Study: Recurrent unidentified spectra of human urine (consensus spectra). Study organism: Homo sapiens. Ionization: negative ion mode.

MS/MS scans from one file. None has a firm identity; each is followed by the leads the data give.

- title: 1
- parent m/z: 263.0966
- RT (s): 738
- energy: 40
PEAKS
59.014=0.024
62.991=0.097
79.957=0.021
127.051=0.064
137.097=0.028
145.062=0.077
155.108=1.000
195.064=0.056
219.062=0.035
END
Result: Formula candidates: C11H19O5S-, score 0.14.

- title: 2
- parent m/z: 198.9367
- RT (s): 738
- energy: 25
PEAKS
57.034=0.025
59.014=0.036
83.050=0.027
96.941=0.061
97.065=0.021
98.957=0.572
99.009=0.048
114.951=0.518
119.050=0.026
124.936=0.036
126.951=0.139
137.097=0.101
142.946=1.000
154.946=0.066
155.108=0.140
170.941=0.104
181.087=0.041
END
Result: Reads as inorganic or metal-containing ion.

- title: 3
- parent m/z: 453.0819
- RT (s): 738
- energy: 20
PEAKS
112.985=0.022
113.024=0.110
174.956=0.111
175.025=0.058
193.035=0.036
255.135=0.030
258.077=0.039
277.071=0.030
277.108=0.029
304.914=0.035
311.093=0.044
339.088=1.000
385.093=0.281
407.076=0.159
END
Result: Best ion formula, uncertain: C17H22ClO12-.
Fragment ions: 113.024: C5H5O3- | 175.025: C6H7O6- | 339.088: C13H20ClO8- | 407.076: C16H20ClO10- (loss of CH2O2)

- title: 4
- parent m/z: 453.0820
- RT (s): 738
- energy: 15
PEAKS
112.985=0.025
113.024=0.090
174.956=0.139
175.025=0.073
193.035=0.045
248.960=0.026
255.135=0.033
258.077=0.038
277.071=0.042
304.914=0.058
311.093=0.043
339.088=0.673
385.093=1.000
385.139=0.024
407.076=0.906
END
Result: Best ion formula, uncertain: C17H22ClO12-.
Fragment ions: 113.024: C5H5O3- | 175.025: C6H7O6- | 193.035: C6H9O7- | 339.088: C13H20ClO8- | 407.076: C16H20ClO10- (loss of CH2O2)

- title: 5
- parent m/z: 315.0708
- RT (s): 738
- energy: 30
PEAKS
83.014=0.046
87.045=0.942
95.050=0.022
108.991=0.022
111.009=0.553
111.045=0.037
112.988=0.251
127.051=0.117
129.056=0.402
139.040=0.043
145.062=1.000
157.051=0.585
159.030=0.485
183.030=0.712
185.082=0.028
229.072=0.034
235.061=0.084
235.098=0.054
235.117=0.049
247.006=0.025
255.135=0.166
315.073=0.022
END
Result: Ion C11H16NaO9-, likely [M-H+HCOONa]- of C10H16O7; structure open. Class: Carboxylic acids and derivatives. Another ion of the same compound would help confirm this.
Fragment ions: 83.014: C4H3O2- | 87.045: C4H7O2- | 111.009: C5H3O3- | 112.988: C4HO4- | 129.056: C6H9O3- | 139.040: C7H7O3- | 157.051: C7H9O4- | 159.030: C6H7O5- | 183.030: C8H7O5- | 315.073: C11H16NaO9- (precursor)

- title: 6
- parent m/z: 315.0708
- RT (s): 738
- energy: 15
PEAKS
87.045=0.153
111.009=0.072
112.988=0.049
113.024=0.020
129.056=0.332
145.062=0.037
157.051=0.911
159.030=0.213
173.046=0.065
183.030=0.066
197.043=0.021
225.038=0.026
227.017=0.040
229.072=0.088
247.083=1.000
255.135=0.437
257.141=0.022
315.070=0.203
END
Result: Ion C11H16NaO9-, likely [M-H+HCOONa]- of C10H16O7; structure open. Class: Carboxylic acids and derivatives. Another ion of the same compound would help confirm this.
Fragment ions: 87.045: C4H7O2- | 111.009: C5H3O3- | 112.988: C4HO4- | 129.056: C6H9O3- | 157.051: C7H9O4- | 159.030: C6H7O5- | 173.046: C7H9O5- | 183.030: C8H7O5- | 227.017: C7H8NaO7- (loss of C4H8O2) | 229.072: C10H13O6- (loss of CH3NaO3) | 247.083: C10H15O7- (loss of CHNaO2) | 315.070: C11H16NaO9- (precursor)

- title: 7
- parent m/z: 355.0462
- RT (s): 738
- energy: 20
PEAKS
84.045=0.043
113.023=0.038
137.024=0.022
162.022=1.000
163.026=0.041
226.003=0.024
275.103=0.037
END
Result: Formula candidates: C10H17N2O8P2-, score 0.26.

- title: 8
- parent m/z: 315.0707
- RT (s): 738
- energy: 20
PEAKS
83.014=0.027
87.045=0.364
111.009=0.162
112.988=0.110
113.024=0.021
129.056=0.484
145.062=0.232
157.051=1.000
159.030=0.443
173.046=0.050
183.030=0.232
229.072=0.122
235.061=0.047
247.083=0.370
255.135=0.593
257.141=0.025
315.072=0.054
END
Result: Ion C11H16NaO9-, likely [M-H+HCOONa]- of C10H16O7; structure open. Class: Carboxylic acids and derivatives. Another ion of the same compound would help confirm this.
Fragment ions: 87.045: C4H7O2- | 111.009: C5H3O3- | 112.988: C4HO4- | 129.056: C6H9O3- | 157.051: C7H9O4- | 159.030: C6H7O5- | 173.046: C7H9O5- | 183.030: C8H7O5- | 229.072: C10H13O6- (loss of CH3NaO3) | 247.083: C10H15O7- (loss of CHNaO2) | 315.072: C11H16NaO9- (precursor)

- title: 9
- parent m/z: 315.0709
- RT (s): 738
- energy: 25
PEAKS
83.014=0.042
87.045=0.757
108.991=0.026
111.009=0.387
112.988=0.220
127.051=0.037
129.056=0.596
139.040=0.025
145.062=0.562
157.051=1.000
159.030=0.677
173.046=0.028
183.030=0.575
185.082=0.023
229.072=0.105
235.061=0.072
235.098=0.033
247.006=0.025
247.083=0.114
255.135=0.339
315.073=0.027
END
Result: Ion C11H16NaO9-, likely [M-H+HCOONa]- of C10H16O7; structure open. Class: Carboxylic acids and derivatives. Another ion of the same compound would help confirm this.
Fragment ions: 83.014: C4H3O2- | 87.045: C4H7O2- | 111.009: C5H3O3- | 112.988: C4HO4- | 129.056: C6H9O3- | 157.051: C7H9O4- | 159.030: C6H7O5- | 183.030: C8H7O5- | 229.072: C10H13O6- (loss of CH3NaO3) | 247.083: C10H15O7- (loss of CHNaO2) | 315.073: C11H16NaO9- (precursor)

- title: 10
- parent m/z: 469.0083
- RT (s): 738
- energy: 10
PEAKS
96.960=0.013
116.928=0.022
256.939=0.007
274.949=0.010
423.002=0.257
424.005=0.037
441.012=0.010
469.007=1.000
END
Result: Reads as inorganic or metal-containing ion. A better scan would help confirm this.

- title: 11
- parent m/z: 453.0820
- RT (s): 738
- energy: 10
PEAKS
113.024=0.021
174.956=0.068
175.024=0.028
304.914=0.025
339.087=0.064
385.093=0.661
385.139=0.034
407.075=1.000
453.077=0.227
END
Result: Best ion formula, uncertain: C17H22ClO12-.
Fragment ions: 339.087: C13H20ClO8- | 407.075: C16H20ClO10- (loss of CH2O2) | 453.077: C17H22ClO12- (precursor)

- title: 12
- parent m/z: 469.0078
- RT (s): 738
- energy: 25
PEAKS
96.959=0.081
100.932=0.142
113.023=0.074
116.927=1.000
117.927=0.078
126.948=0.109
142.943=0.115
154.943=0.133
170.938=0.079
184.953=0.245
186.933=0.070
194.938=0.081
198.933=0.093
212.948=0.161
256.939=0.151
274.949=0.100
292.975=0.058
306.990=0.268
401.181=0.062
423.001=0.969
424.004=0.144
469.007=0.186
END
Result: Reads as inorganic or metal-containing ion.

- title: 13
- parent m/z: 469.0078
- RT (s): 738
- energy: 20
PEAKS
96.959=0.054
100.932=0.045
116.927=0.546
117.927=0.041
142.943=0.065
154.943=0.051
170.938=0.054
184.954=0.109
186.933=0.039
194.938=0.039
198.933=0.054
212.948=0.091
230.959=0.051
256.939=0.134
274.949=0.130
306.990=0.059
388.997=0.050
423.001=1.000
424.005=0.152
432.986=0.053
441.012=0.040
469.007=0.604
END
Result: Reads as inorganic or metal-containing ion.

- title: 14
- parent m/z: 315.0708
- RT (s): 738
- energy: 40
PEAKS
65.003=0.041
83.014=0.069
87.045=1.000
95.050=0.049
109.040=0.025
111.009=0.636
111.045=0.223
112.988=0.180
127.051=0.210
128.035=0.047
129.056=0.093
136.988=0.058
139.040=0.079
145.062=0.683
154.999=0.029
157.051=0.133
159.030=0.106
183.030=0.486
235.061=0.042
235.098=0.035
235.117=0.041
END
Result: Ion C11H16NaO9-, likely [M-H+HCOONa]- of C10H16O7; structure open. Class: Carboxylic acids and derivatives. Another ion of the same compound would help confirm this.
Fragment ions: 65.003: C4HO- | 83.014: C4H3O2- | 87.045: C4H7O2- | 95.050: C6H7O- | 111.009: C5H3O3- | 111.045: C6H7O2- | 112.988: C4HO4- | 129.056: C6H9O3- | 139.040: C7H7O3- | 157.051: C7H9O4- | 159.030: C6H7O5- | 183.030: C8H7O5-

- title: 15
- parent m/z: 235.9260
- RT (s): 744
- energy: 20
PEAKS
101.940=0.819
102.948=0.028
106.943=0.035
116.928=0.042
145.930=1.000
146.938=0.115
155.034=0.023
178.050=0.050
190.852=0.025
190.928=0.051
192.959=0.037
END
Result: Reads as inorganic or metal-containing ion.
